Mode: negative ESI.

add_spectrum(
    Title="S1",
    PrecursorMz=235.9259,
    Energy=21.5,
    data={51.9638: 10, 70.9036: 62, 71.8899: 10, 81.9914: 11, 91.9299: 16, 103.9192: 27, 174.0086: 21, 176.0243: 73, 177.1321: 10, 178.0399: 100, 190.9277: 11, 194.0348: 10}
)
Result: Reads as inorganic or metal-containing ion. A better scan would help confirm this. Estimated probability 0.78. Eluted at 2414 s.

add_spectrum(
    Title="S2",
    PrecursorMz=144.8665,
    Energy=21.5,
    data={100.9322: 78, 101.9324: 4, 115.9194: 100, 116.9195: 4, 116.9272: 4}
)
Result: Reads as inorganic or metal-containing ion. Estimated probability 0.80. The spectrum may be mixed. Eluted at 2417 s.

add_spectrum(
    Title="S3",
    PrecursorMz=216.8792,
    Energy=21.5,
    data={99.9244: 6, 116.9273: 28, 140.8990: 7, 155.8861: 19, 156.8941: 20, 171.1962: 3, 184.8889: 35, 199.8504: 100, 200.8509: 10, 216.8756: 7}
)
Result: Reads as inorganic or metal-containing ion. Estimated probability 0.80. The spectrum may be mixed. Eluted at 2414 s.

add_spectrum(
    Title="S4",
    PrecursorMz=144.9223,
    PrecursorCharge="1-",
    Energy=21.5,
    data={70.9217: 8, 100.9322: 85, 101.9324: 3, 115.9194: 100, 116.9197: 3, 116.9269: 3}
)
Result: Reads as inorganic or metal-containing ion. Estimated probability 0.80. Eluted at 2417 s.

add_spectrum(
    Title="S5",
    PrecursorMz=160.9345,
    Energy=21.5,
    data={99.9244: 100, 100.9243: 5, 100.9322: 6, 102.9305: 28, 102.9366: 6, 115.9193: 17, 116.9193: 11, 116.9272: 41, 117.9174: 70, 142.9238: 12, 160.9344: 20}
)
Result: Reads as inorganic or metal-containing ion. Estimated probability 0.80. The spectrum may be mixed. Eluted at 2415 s.

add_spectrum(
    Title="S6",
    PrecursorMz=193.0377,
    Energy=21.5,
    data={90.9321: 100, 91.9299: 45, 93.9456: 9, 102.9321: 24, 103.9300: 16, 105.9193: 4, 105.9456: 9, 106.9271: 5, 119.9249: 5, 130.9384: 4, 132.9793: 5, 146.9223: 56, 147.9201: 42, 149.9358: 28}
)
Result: Reads as inorganic or metal-containing ion. Estimated probability 0.80. The spectrum may be mixed. Eluted at 2415 s.

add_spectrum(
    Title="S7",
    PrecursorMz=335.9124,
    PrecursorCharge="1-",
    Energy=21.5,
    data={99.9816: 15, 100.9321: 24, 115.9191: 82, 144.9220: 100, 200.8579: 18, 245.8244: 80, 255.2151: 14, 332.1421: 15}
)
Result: Reads as inorganic or metal-containing ion. Estimated probability 0.80. Eluted at 2416 s.

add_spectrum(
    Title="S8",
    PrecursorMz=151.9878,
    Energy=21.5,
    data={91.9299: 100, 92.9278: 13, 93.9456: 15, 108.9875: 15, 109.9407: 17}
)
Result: Reads as inorganic or metal-containing ion. Estimated probability 0.80. Eluted at 2415 s.

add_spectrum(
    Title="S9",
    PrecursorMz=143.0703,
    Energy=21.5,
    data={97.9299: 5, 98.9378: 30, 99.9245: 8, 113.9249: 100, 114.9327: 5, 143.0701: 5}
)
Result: Reads as inorganic or metal-containing ion. Estimated probability 0.80. The spectrum may be mixed. Eluted at 2417 s.

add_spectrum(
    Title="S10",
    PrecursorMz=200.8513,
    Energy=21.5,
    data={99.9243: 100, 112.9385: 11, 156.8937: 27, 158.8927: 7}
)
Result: Reads as inorganic or metal-containing ion. A better scan would help confirm this. Estimated probability 0.78. The spectrum may be mixed. Eluted at 2417 s.

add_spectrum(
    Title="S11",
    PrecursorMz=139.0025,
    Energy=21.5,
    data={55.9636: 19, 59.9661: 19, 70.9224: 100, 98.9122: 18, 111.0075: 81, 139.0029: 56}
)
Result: Reads as inorganic or metal-containing ion. Estimated probability 0.65. Eluted at 2415 s.

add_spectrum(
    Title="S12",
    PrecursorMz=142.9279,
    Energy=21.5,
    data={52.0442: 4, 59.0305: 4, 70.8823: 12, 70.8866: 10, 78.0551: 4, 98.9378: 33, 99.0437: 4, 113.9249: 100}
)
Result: Reads as inorganic or metal-containing ion. Estimated probability 0.80. Eluted at 2416 s.

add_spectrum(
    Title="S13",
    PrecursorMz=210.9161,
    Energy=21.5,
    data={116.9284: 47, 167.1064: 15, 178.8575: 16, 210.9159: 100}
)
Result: Reads as inorganic or metal-containing ion. Estimated probability 0.80. Eluted at 2414 s.

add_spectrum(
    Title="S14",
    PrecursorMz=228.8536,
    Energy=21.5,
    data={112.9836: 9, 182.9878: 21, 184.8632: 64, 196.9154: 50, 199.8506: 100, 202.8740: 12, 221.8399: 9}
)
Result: Reads as inorganic or metal-containing ion. Estimated probability 0.80. Eluted at 2415 s.

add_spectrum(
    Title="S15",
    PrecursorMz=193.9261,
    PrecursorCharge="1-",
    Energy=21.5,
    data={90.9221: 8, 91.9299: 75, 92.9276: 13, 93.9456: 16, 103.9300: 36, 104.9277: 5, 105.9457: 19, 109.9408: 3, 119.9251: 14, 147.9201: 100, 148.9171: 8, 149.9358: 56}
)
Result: Reads as inorganic or metal-containing ion. Estimated probability 0.80. Eluted at 2414 s.

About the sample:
Source: Solanum lycopersicum
MS platform: Thermo Q Exactive Plus Orbitrap
Treatment: control (no waterlogging)
Material: roots
Extract: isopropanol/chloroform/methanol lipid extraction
Method: C30 reversed phase, negative mode
Strain: Moneymaker
Run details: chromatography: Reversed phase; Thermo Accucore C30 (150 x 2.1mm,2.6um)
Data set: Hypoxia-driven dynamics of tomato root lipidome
